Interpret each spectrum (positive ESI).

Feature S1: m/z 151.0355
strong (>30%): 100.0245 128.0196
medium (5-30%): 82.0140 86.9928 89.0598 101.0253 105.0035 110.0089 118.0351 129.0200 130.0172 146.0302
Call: Likely magnesium adduct ion: MgC5H7N2O2+. Elutes at 132 s.

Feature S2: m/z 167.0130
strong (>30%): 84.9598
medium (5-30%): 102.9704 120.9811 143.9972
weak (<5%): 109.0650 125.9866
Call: Likely inorganic or metal-containing ion. Elutes at 133 s.

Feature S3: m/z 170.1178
strong (>30%): 100.1122 [C6H14N+ loss of C3H2O2] 142.1468 148.9772
medium (5-30%): 55.0549 [C4H7+] 69.0703 [C5H9+] 72.0448 [C3H6NO+ loss of C6H10O] 72.0811 [C4H10N+ loss of C5H6O2] 81.0701 [C6H9+ loss of C3H7NO2] 83.0857 [C6H11+ loss of C3H5NO2] 85.0650 [C5H9O+ loss of C4H7NO] 86.0967 [C5H12N+ loss of C4H4O2] 88.9526 89.0710 93.0699 [C7H9+ loss of C2H7NO2] 95.0857 [C7H11+ loss of C2H5NO2] 107.0857 [C8H11+ loss of CH5NO2] 109.0650 [C7H9O+ loss of C2H7NO] 110.0602 [C6H8NO+ loss of C3H8O] 110.0967 [C7H12N+ loss of C2H4O2] 111.0443 [C6H7O2+ loss of C3H9N] 111.0807 [C7H11O+ loss of C2H5NO] 113.1075 125.0964 [C8H13O+ loss of CH3NO] 130.9667 138.0918 [C8H12NO+ loss of CH4O] 140.1074 [C8H14NO+ loss of CH2O] 153.0913 [C9H13O2+ loss of NH3] 170.1178 [C9H16NO2+ (precursor)]
Call: Likely formula C9H15NO2 ([M+H]+, ion C9H16NO2+). Elutes at 134 s.

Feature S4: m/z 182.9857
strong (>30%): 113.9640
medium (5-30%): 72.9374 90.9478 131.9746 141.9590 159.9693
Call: Likely inorganic or metal-containing ion. Elutes at 135 s.

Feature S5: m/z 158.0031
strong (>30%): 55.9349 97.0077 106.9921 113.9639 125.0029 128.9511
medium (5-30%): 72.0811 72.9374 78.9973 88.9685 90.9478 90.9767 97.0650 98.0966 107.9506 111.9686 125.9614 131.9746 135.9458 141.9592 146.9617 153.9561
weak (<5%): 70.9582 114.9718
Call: Likely iron adduct ion: FeC5H10O2+. This scan alone may not settle the call. Elutes at 135 s.

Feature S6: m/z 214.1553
strong (>30%): 86.0965 [C5H12N+] 88.0758 [C4H10NO+] 214.1554 [C10H20N3O2+ (precursor)]
medium (5-30%): 54.9010 57.9013 67.0204 69.0703 [C5H9+] 70.0655 [C4H8N+] 72.0812 [C4H10N+] 80.0651 84.0809 [C5H10N+] 84.9601 86.0602 [C4H8NO+] 87.0441 [C4H7O2+] 99.0445 [C5H7O2+] 100.1122 [C6H14N+] 103.9219 104.0708 [C4H10NO2+] 104.9296 111.0922 [C6H11N2+] 123.0809 [C8H11O+ loss of C2H9N3O] 124.0762 [C7H10NO+ loss of C3H10N2O] 124.8958 146.0920 [C5H12N3O2+ loss of C5H8] 167.1171 168.0810 181.0860 208.1604
Call: Ion formula probably C10H20N3O2+. Elutes at 136 s.

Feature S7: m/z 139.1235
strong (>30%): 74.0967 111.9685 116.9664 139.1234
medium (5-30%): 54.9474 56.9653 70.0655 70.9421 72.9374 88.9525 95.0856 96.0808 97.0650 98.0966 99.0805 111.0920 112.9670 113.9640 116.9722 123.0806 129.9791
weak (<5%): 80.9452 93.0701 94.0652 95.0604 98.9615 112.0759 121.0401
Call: Ion formula probably C8H15N2+. This spectrum alone may not be enough to confirm it. Elutes at 136 s.

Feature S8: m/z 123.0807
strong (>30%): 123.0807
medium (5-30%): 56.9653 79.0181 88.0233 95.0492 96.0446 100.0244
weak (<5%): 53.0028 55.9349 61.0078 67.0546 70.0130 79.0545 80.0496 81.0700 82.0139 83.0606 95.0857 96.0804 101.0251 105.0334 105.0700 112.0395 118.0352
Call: Likely formula C8H10O ([M+H]+, ion C8H11O+). Elutes at 142 s.

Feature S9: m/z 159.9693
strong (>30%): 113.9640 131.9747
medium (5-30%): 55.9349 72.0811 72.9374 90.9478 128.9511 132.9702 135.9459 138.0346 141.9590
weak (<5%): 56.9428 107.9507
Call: Likely inorganic or metal-containing ion. Elutes at 143 s.

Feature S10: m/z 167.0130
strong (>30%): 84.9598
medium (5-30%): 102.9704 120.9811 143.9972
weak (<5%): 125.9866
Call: Likely inorganic or metal-containing ion. Elutes at 143 s.

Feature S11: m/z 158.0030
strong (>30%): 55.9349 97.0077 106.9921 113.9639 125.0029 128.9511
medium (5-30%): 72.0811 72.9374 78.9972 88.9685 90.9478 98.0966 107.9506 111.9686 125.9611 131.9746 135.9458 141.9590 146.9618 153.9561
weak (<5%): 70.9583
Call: Likely iron adduct ion: FeC5H10O2+. This scan alone may not settle the call. Elutes at 146 s.

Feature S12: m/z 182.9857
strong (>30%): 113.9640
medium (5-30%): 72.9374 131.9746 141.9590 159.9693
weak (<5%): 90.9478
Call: Likely inorganic or metal-containing ion. Elutes at 146 s.

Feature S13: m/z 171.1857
strong (>30%): 100.1122 [C6H14N+ loss of C4H9N] 111.0807 142.1469
medium (5-30%): 55.0548 [C4H7+] 67.0547 [C5H7+] 69.0703 [C5H9+] 71.0495 72.0447 72.0811 [C4H10N+ loss of C6H13N] 83.0857 [C6H11+ loss of C4H12N2] 86.0965 [C5H12N+ loss of C5H11N] 88.9527 89.0710 89.9401 93.0700 [C7H9+ loss of C3H14N2] 101.1157 107.0856 107.9507 109.1014 113.1075 [C6H13N2+ loss of C4H10] 125.0964 130.9668 143.1500 148.9774 149.9409 150.0146 153.0914 171.1858 [C10H23N2+ (precursor)]
Call: Likely formula C10H22N2 ([M+H]+, ion C10H23N2+). Elutes at 148 s.

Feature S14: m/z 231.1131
strong (>30%): 189.1026 [C11H13N2O+ loss of C2H2O]
medium (5-30%): 72.0812 [C4H10N+] 84.9598 85.0648 [C5H9O+] 86.0967 91.8888 100.0758 [C5H10NO+] 101.0598 [C5H9O2+] 102.0913 110.0442 123.0806 [C8H11O+] 124.1122 140.1076 148.0235 148.0971 155.0705 162.0915 [C10H12NO+ loss of C3H3NO] 164.9300 170.1176 184.1336 186.0917 [C12H12NO+ loss of CH3NO] 186.1493 190.1060 195.1384 202.0870 [C12H12NO2+ loss of CH3N] 208.9552 214.0877 231.1128 [C13H15N2O2+ (precursor)]
Call: Likely formula C13H14N2O2 ([M+H]+, ion C13H15N2O2+). Elutes at 149 s.

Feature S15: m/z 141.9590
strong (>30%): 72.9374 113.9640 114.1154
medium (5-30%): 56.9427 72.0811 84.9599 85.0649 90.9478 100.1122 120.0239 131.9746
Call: Likely inorganic or metal-containing ion. Elutes at 150 s.

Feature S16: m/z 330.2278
strong (>30%): 102.0915 [C5H12NO+] 330.2278 [C17H32NO5+ (precursor)]
medium (5-30%): 62.0605 [C2H8NO+] 103.0949 123.1171 [C9H15+] 166.1592 [C11H20N+] 173.1288
weak (<5%): 81.0701 [C6H9+] 128.1074 [C7H14NO+] 129.0550 [C6H9O3+]
Call: Likely formula C17H31NO5 ([M+H]+, ion C17H32NO5+). Elutes at 151 s.
Candidates for C17H31NO5 [M+H]+, with the chance of each: CCOC(=O)CCC(=O)OC1CC(C)(C)N(CCO)C(C)(C)C1 (in silico), p=19%; CCOC(=O)CCC(=O)OC(C)N1C(C)(C)CC(O)CC1(C)C, p=6%; something else, p=75%

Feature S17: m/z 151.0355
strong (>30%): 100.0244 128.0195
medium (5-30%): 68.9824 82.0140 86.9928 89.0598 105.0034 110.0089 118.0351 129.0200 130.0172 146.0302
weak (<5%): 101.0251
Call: Likely magnesium adduct ion: MgC5H7N2O2+. Elutes at 153 s.

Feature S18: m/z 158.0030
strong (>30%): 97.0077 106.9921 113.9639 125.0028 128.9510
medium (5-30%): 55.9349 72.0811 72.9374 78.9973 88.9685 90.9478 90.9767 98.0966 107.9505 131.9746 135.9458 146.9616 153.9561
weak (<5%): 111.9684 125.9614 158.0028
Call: Likely inorganic or metal-containing ion. This scan alone may not settle the call. Elutes at 157 s.

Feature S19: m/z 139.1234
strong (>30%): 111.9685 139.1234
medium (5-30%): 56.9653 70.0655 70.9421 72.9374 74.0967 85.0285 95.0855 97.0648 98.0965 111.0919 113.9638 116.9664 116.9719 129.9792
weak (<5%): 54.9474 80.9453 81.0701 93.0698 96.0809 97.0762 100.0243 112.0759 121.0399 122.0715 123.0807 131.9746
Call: Ion formula probably C8H15N2+. This spectrum alone may not be enough to confirm it. Elutes at 162 s.
